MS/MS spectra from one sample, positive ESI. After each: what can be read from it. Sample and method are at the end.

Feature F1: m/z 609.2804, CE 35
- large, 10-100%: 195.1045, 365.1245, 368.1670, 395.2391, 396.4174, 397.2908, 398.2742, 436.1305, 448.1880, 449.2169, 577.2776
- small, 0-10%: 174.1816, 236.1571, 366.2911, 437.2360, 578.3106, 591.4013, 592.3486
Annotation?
[M+H]+ of C33H40N2O9; best candidate, uncertain: Reserpine, COC(=O)C1C2CC3c4[nH]c5cc(OC)ccc5c4CCN3CC2CC(OC(=O)c2cc(OC)c(OC)c(OC)c2)C1OC. A better scan would help confirm this. Observed at 2858 s.
Peak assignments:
  365.1245 = C18H21O8+
  397.2908 = C30H37+
  449.2169 = C24H33O8+
Ranked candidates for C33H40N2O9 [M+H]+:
  Reserpine, COC(=O)C1C2CC3c4[nH]c5cc(OC)ccc5c4CCN3CC2CC(OC(=O)c2cc(OC)c(OC)c(OC)c2)C1OC 51%
  Methoserpidine, COC(=O)C1C2CC3c4[nH]c5ccc(OC)cc5c4CCN3CC2CC(OC(=O)c2cc(OC)c(OC)c(OC)c2)C1OC 3%
  none of these 46%

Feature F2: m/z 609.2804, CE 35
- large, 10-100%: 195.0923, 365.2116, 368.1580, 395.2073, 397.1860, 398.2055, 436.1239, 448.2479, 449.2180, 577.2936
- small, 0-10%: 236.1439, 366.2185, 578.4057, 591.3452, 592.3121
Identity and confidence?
[M+H]+ of C33H40N2O9; best candidate, uncertain: Reserpine, COC(=O)C1C2CC3c4[nH]c5cc(OC)ccc5c4CCN3CC2CC(OC(=O)c2cc(OC)c(OC)c(OC)c2)C1OC. A better scan would help confirm this. Observed at 2861 s.
Peak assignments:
  195.0923 = C13H11N2+
  236.1439 = C17H18N+
  365.2116 = C24H29O3+
  395.2073 = C21H31O7+
  397.1860 = C20H29O8+
  448.2479 = C28H34NO4+
Ranked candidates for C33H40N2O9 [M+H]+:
  Reserpine, COC(=O)C1C2CC3c4[nH]c5cc(OC)ccc5c4CCN3CC2CC(OC(=O)c2cc(OC)c(OC)c(OC)c2)C1OC 51%
  Methoserpidine, COC(=O)C1C2CC3c4[nH]c5ccc(OC)cc5c4CCN3CC2CC(OC(=O)c2cc(OC)c(OC)c(OC)c2)C1OC 23%
  none of these 26%

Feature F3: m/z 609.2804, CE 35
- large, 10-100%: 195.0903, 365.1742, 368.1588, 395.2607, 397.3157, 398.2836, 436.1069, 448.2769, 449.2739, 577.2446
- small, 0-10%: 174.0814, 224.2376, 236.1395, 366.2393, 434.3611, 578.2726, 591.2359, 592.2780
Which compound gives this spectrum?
Best ion formula, uncertain: C33H41N2O9+. A better scan would help confirm this. Much of the strong signal is not assigned to this ion. Observed at 2854 s.

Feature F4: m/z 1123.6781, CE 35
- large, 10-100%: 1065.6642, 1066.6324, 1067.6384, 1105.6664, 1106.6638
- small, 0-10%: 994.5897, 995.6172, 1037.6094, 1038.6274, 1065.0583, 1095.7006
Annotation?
Tentatively Aureobasidin A, CCC(C)C1NC(=O)C2CCCN2C(=O)C(Cc2ccccc2)N(C)C(=O)C(Cc2ccccc2)NC(=O)C(C(C)C)N(C)C(=O)C(C(C)CC)OC(=O)C(C(C)(C)O)N(C)C(=O)C(CC(C)C)NC(=O)C(C(C)C)N(C)C1=O or a related isomer (C60H92N8O11, [M+Na]+). A better scan would help confirm this. Observed at 2860 s.
Peak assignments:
  1105.6664 = C60H90N8NaO10+
Ranked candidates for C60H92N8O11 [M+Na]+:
  Aureobasidin A, CCC(C)C1NC(=O)C2CCCN2C(=O)C(Cc2ccccc2)N(C)C(=O)C(Cc2ccccc2)NC(=O)C(C(C)C)N(C)C(=O)C(C(C)CC)OC(=O)C(C(C)(C)O)N(C)C(=O)C(CC(C)C)NC(=O)C(C(C)C)N(C)C1=O 14%
  none of these 86%

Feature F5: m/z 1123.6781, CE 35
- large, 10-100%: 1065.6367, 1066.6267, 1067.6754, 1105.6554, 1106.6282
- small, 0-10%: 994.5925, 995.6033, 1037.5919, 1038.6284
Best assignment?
Best ion formula, uncertain: C60H92N8NaO11+. Observed at 2858 s.
Peak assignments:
  1037.5919 = C56H82N6NaO11+
  1066.6267 = C57H85N7NaO11+
Ranked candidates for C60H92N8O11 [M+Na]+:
  Aureobasidin A, CCC(C)C1NC(=O)C2CCCN2C(=O)C(Cc2ccccc2)N(C)C(=O)C(Cc2ccccc2)NC(=O)C(C(C)C)N(C)C(=O)C(C(C)CC)OC(=O)C(C(C)(C)O)N(C)C(=O)C(CC(C)C)NC(=O)C(C(C)C)N(C)C1=O 30%
  none of these 70%

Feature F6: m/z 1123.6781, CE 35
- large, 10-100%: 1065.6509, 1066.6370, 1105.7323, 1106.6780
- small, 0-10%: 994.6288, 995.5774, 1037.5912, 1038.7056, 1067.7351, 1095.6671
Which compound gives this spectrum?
Best ion formula, uncertain: C60H92N8NaO11+. A better scan would help confirm this. Observed at 2867 s.

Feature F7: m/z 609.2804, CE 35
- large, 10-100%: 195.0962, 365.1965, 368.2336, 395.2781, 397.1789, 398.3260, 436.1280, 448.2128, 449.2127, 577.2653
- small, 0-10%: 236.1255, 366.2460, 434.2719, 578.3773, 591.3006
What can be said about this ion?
[M+H]+ of C33H40N2O9; best candidate, uncertain: Reserpine, COC(=O)C1C2CC3c4[nH]c5cc(OC)ccc5c4CCN3CC2CC(OC(=O)c2cc(OC)c(OC)c(OC)c2)C1OC. A better scan would help confirm this. Observed at 2857 s.
Peak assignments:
  195.0962 = C6H15N2O5+
  365.1965 = C20H29O6+
  448.2128 = C27H30NO5+
Ranked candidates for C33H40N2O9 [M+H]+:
  Reserpine, COC(=O)C1C2CC3c4[nH]c5cc(OC)ccc5c4CCN3CC2CC(OC(=O)c2cc(OC)c(OC)c(OC)c2)C1OC 57%
  Methoserpidine, COC(=O)C1C2CC3c4[nH]c5ccc(OC)cc5c4CCN3CC2CC(OC(=O)c2cc(OC)c(OC)c(OC)c2)C1OC 15%
  none of these 28%

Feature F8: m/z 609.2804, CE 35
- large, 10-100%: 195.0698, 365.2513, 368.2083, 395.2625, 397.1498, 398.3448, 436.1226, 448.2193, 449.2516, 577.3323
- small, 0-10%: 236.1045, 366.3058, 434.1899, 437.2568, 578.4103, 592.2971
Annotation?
[M+H]+ of C33H40N2O9; best candidate, uncertain: Reserpine, COC(=O)C1C2CC3c4[nH]c5cc(OC)ccc5c4CCN3CC2CC(OC(=O)c2cc(OC)c(OC)c(OC)c2)C1OC. A better scan would help confirm this. Observed at 2855 s.
Peak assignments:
  368.2083 = C19H30NO6+
  397.1498 = C19H25O9+
Ranked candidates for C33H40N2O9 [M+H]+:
  Reserpine, COC(=O)C1C2CC3c4[nH]c5cc(OC)ccc5c4CCN3CC2CC(OC(=O)c2cc(OC)c(OC)c(OC)c2)C1OC 52%
  Methoserpidine, COC(=O)C1C2CC3c4[nH]c5ccc(OC)cc5c4CCN3CC2CC(OC(=O)c2cc(OC)c(OC)c(OC)c2)C1OC 11%
  COC(=O)C1C2CC3c4[nH]c5cc(CO)ccc5c4CCN3CC2CC(OC(=O)c2cc(OC)c(OC)c(OC)c2)C1OC 3%
  none of these 34%

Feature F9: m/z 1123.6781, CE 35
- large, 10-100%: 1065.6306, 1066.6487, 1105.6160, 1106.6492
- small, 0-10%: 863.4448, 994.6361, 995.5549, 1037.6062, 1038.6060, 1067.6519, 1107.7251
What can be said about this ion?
Tentatively Aureobasidin A, CCC(C)C1NC(=O)C2CCCN2C(=O)C(Cc2ccccc2)N(C)C(=O)C(Cc2ccccc2)NC(=O)C(C(C)C)N(C)C(=O)C(C(C)CC)OC(=O)C(C(C)(C)O)N(C)C(=O)C(CC(C)C)NC(=O)C(C(C)C)N(C)C1=O or a related isomer (C60H92N8O11, [M+Na]+). A better scan would help confirm this. Observed at 2861 s.
Peak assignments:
  994.6361 = C55H85N7NaO8+
  1106.6492 = C60H89N7NaO11+
Ranked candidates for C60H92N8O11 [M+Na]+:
  Aureobasidin A, CCC(C)C1NC(=O)C2CCCN2C(=O)C(Cc2ccccc2)N(C)C(=O)C(Cc2ccccc2)NC(=O)C(C(C)C)N(C)C(=O)C(C(C)CC)OC(=O)C(C(C)(C)O)N(C)C(=O)C(CC(C)C)NC(=O)C(C(C)C)N(C)C1=O 14%
  none of these 86%

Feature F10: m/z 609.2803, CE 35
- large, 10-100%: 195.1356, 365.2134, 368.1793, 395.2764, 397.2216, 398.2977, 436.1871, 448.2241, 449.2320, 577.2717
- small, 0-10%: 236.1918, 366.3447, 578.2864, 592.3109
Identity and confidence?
Likely Reserpine, COC(=O)C1C2CC3c4[nH]c5cc(OC)ccc5c4CCN3CC2CC(OC(=O)c2cc(OC)c(OC)c(OC)c2)C1OC or a close isomer (C33H40N2O9, [M+H]+). A better scan would help confirm this. Observed at 2852 s.
Peak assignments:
  195.1356 = C7H19N2O4+
Ranked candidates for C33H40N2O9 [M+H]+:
  Reserpine, COC(=O)C1C2CC3c4[nH]c5cc(OC)ccc5c4CCN3CC2CC(OC(=O)c2cc(OC)c(OC)c(OC)c2)C1OC 40%
  Methoserpidine, COC(=O)C1C2CC3c4[nH]c5ccc(OC)cc5c4CCN3CC2CC(OC(=O)c2cc(OC)c(OC)c(OC)c2)C1OC 15%
  none of these 45%

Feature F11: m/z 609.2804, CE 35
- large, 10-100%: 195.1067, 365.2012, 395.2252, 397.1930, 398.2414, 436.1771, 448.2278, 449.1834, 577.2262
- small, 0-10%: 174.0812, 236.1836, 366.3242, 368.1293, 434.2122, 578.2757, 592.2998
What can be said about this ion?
[M+H]+ of C33H40N2O9; best candidate, uncertain: Reserpine, COC(=O)C1C2CC3c4[nH]c5cc(OC)ccc5c4CCN3CC2CC(OC(=O)c2cc(OC)c(OC)c(OC)c2)C1OC. A better scan would help confirm this. Observed at 2867 s.
Peak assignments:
  236.1836 = C11H26NO4+
  365.2012 = C26H25N2+
  436.1771 = C25H26NO6+
  448.2278 = C31H30NO2+
Ranked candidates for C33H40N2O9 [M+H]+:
  Reserpine, COC(=O)C1C2CC3c4[nH]c5cc(OC)ccc5c4CCN3CC2CC(OC(=O)c2cc(OC)c(OC)c(OC)c2)C1OC 56%
  Methoserpidine, COC(=O)C1C2CC3c4[nH]c5ccc(OC)cc5c4CCN3CC2CC(OC(=O)c2cc(OC)c(OC)c(OC)c2)C1OC 14%
  none of these 30%

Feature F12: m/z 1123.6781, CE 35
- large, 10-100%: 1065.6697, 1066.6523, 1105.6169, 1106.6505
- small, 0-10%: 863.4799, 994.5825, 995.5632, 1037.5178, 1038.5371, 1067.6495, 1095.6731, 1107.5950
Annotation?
Tentatively Aureobasidin A, CCC(C)C1NC(=O)C2CCCN2C(=O)C(Cc2ccccc2)N(C)C(=O)C(Cc2ccccc2)NC(=O)C(C(C)C)N(C)C(=O)C(C(C)CC)OC(=O)C(C(C)(C)O)N(C)C(=O)C(CC(C)C)NC(=O)C(C(C)C)N(C)C1=O or a related isomer (C60H92N8O11, [M+Na]+). A better scan would help confirm this. Observed at 2866 s.
Peak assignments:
  1106.6505 = C60H89N7NaO11+
Ranked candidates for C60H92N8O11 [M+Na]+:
  Aureobasidin A, CCC(C)C1NC(=O)C2CCCN2C(=O)C(Cc2ccccc2)N(C)C(=O)C(Cc2ccccc2)NC(=O)C(C(C)C)N(C)C(=O)C(C(C)CC)OC(=O)C(C(C)(C)O)N(C)C(=O)C(CC(C)C)NC(=O)C(C(C)C)N(C)C1=O 14%
  none of these 86%

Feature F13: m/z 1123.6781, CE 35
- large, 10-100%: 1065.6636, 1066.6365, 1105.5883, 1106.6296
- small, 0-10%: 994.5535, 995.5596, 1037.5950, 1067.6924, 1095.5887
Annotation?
Tentatively Aureobasidin A, CCC(C)C1NC(=O)C2CCCN2C(=O)C(Cc2ccccc2)N(C)C(=O)C(Cc2ccccc2)NC(=O)C(C(C)C)N(C)C(=O)C(C(C)CC)OC(=O)C(C(C)(C)O)N(C)C(=O)C(CC(C)C)NC(=O)C(C(C)C)N(C)C1=O or a related isomer (C60H92N8O11, [M+Na]+). A better scan would help confirm this. Observed at 2855 s.
Peak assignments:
  1066.6365 = C59H89N5NaO11+
Ranked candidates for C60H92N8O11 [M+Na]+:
  Aureobasidin A, CCC(C)C1NC(=O)C2CCCN2C(=O)C(Cc2ccccc2)N(C)C(=O)C(Cc2ccccc2)NC(=O)C(C(C)C)N(C)C(=O)C(C(C)CC)OC(=O)C(C(C)(C)O)N(C)C(=O)C(CC(C)C)NC(=O)C(C(C)C)N(C)C1=O 14%
  none of these 86%

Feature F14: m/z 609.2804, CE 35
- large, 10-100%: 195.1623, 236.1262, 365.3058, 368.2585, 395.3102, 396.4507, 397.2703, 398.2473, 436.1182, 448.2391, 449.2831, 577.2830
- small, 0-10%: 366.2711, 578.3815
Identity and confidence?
Best ion formula, uncertain: C33H41N2O9+. A better scan would help confirm this. Observed at 2866 s.
Peak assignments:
  236.1262 = C13H18NO3+
  368.2585 = C24H34NO2+
  398.2473 = C28H32NO+
  449.2831 = C28H37N2O3+

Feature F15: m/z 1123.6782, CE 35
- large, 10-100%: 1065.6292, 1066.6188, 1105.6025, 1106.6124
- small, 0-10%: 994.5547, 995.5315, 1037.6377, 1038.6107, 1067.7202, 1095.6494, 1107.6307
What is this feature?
Tentatively Aureobasidin A, CCC(C)C1NC(=O)C2CCCN2C(=O)C(Cc2ccccc2)N(C)C(=O)C(Cc2ccccc2)NC(=O)C(C(C)C)N(C)C(=O)C(C(C)CC)OC(=O)C(C(C)(C)O)N(C)C(=O)C(CC(C)C)NC(=O)C(C(C)C)N(C)C1=O or a related isomer (C60H92N8O11, [M+Na]+). Observed at 2863 s.
Peak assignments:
  1066.6188 = C57H85N7NaO11+
Ranked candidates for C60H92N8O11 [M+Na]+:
  Aureobasidin A, CCC(C)C1NC(=O)C2CCCN2C(=O)C(Cc2ccccc2)N(C)C(=O)C(Cc2ccccc2)NC(=O)C(C(C)C)N(C)C(=O)C(C(C)CC)OC(=O)C(C(C)(C)O)N(C)C(=O)C(CC(C)C)NC(=O)C(C(C)C)N(C)C1=O 11%
  none of these 89%

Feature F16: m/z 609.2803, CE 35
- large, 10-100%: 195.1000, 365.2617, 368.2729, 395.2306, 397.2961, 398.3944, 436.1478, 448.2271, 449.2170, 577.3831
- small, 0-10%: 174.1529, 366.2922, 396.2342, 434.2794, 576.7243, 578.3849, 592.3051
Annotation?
Best ion formula, uncertain: C33H41N2O9+. A better scan would help confirm this. Observed at 2864 s.
Peak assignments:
  195.1000 = C11H15O3+
  448.2271 = C31H30NO2+
  449.2170 = C24H33O8+

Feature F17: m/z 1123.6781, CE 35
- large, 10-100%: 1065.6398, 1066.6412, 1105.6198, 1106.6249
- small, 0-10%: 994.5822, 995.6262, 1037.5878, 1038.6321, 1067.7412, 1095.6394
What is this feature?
Best ion formula, uncertain: C60H92N8NaO11+. Observed at 2864 s.

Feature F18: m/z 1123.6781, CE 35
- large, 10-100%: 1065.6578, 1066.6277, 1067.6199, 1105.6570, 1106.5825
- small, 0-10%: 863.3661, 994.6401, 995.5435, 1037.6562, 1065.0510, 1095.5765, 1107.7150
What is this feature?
Tentatively Aureobasidin A, CCC(C)C1NC(=O)C2CCCN2C(=O)C(Cc2ccccc2)N(C)C(=O)C(Cc2ccccc2)NC(=O)C(C(C)C)N(C)C(=O)C(C(C)CC)OC(=O)C(C(C)(C)O)N(C)C(=O)C(CC(C)C)NC(=O)C(C(C)C)N(C)C1=O or a related isomer (C60H92N8O11, [M+Na]+). A better scan would help confirm this. Observed at 2853 s.
Peak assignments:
  995.5435 = C53H76N6NaO11+
  1066.6277 = C57H85N7NaO11+
  1067.6199 = C56H84N8NaO11+
  1105.6570 = C60H90N8NaO10+
Ranked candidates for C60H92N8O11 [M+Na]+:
  Aureobasidin A, CCC(C)C1NC(=O)C2CCCN2C(=O)C(Cc2ccccc2)N(C)C(=O)C(Cc2ccccc2)NC(=O)C(C(C)C)N(C)C(=O)C(C(C)CC)OC(=O)C(C(C)(C)O)N(C)C(=O)C(CC(C)C)NC(=O)C(C(C)C)N(C)C1=O 14%
  none of these 86%

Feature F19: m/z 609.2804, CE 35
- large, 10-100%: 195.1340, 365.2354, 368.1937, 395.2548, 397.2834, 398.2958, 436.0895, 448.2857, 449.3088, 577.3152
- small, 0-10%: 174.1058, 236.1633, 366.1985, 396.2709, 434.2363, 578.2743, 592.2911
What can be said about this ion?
[M+H]+ of C33H40N2O9; best candidate, uncertain: Reserpine, COC(=O)C1C2CC3c4[nH]c5cc(OC)ccc5c4CCN3CC2CC(OC(=O)c2cc(OC)c(OC)c(OC)c2)C1OC. A better scan would help confirm this. Observed at 2860 s.
Peak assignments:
  195.1340 = C7H19N2O4+
  236.1633 = C14H22NO2+
  368.1937 = C15H30NO9+
  397.2834 = C25H37N2O2+
  448.2857 = C29H38NO3+
  449.3088 = C30H41O3+
Ranked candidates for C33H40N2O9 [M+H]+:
  Reserpine, COC(=O)C1C2CC3c4[nH]c5cc(OC)ccc5c4CCN3CC2CC(OC(=O)c2cc(OC)c(OC)c(OC)c2)C1OC 50%
  Methoserpidine, COC(=O)C1C2CC3c4[nH]c5ccc(OC)cc5c4CCN3CC2CC(OC(=O)c2cc(OC)c(OC)c(OC)c2)C1OC 17%
  none of these 33%

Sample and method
Source given for the study: Cucurbita maxima
Instrument: LTQ-Orbitrap XL (Thermo Fisher Scientific)
Run details: treatment: raw; organism: Cucurbita maxima; isolate: KDRI2022_SE67_CM0001; tissue: fruit
Title: LC-MS analysis of boiled squash
